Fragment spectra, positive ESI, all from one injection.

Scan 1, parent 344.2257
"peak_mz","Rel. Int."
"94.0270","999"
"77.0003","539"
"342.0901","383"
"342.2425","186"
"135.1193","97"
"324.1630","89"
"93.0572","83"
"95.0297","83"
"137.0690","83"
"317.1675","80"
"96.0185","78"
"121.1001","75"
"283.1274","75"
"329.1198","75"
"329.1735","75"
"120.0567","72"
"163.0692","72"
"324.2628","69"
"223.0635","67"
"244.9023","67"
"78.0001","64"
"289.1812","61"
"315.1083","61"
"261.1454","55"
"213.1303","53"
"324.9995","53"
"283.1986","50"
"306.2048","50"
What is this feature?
Small ions: 121.1001 C9H13+, 96.0185 C3H2N3O+. No formula scored well. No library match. It comes off at 3.6 min.

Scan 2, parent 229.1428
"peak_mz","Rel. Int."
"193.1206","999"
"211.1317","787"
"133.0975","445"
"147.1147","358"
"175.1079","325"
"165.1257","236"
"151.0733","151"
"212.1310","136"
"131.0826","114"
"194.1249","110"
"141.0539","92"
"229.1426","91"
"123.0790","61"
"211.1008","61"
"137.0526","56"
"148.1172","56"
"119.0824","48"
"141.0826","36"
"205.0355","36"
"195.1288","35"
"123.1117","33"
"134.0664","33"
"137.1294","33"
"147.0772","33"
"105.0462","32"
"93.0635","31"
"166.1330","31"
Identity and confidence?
Composition C12H21O4+; not identified further. A better scan would help confirm this. It comes off at 3.7 min.

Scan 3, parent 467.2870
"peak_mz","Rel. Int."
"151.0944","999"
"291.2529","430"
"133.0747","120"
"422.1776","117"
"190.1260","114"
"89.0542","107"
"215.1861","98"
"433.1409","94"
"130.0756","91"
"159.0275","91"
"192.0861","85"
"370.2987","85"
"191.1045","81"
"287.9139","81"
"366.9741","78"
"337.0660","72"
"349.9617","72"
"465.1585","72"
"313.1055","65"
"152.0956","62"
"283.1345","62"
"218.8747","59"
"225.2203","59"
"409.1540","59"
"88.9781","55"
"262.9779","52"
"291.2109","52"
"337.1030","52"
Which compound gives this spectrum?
Precursor loses C6H8O6 to 291.2529. Small ions: 133.0747 C8H9N2+. No formula scored well. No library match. It comes off at 3.9 min.

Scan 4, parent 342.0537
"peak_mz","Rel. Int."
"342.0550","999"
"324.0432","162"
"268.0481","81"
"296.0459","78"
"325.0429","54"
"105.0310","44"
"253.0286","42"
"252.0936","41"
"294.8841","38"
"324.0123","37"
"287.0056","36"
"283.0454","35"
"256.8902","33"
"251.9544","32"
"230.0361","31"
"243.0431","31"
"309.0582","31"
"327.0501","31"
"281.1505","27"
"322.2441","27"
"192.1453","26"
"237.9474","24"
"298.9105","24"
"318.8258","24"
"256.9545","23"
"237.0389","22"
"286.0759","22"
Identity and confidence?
Precursor loses H2O to 324.0432. No formula scored well. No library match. It comes off at 3.9 min.

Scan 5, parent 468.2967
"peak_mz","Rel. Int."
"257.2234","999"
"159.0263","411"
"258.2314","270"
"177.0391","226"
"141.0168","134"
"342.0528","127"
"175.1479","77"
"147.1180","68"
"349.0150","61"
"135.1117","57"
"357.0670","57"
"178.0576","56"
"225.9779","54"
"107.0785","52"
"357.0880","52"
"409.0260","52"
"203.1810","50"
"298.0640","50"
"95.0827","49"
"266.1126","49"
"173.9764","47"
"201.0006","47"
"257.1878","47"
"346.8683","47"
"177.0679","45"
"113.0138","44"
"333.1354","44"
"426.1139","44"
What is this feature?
Ion formula probably C25H42NO7+. Much of the strong signal is not assigned to this ion. It comes off at 4.2 min.

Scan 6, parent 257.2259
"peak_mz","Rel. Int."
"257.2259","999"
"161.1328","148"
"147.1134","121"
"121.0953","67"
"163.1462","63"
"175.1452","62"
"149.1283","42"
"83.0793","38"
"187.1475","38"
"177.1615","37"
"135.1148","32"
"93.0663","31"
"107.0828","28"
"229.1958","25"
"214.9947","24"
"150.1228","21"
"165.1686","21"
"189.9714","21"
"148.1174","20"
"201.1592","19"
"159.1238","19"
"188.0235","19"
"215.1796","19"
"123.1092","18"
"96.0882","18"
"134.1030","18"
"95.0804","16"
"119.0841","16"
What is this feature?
Ion formula probably C19H29+. A better scan would help confirm this. It comes off at 4.2 min.

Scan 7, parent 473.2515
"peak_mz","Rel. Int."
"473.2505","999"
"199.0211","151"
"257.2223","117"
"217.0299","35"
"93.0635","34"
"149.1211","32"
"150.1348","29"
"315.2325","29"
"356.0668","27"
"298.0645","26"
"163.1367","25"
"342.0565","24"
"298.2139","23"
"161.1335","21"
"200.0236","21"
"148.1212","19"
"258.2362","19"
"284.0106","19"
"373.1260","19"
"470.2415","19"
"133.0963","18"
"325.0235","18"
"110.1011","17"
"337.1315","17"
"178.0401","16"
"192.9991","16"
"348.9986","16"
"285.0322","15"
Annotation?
Ion formula probably C25H38NaO7+. It comes off at 4.2 min.

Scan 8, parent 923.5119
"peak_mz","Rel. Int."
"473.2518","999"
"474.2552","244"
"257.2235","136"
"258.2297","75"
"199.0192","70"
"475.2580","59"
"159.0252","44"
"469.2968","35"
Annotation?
Ion formula probably C50H76NaO14+. Estimated probability 0.66. It comes off at 4.2 min.
Annotated peaks: 159.0252 = C4H8NaO5+

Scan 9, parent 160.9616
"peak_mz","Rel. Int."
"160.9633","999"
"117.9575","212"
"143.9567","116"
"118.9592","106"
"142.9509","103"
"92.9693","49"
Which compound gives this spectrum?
Likely inorganic or metal-containing ion. Estimated probability 0.65. It comes off at 5.8 min.

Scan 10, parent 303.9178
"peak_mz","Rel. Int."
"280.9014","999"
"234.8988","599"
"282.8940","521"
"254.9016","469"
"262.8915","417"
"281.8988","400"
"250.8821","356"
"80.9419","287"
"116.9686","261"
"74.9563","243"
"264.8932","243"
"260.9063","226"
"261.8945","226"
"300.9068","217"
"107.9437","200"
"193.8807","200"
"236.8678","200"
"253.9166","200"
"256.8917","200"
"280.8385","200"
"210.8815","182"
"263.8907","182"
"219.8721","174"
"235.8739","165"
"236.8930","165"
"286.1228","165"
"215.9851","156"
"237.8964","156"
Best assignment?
Likely inorganic or metal-containing ion. Estimated probability 0.65. It comes off at 6.5 min.

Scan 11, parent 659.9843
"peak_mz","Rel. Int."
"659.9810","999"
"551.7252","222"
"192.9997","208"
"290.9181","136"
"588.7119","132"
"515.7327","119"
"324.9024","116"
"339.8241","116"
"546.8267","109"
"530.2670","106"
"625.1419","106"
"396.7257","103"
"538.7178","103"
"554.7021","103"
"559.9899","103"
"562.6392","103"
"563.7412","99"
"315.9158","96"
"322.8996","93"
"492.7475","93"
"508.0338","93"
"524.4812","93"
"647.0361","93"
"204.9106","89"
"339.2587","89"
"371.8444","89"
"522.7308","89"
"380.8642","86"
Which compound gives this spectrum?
Likely inorganic or metal-containing ion. Estimated probability 0.65. It comes off at 7.6 min.

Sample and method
Organism or sample type: Homo sapiens
MS platform: maXis
Sample: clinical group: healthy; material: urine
Dataset: DrugMetabolism
Tags: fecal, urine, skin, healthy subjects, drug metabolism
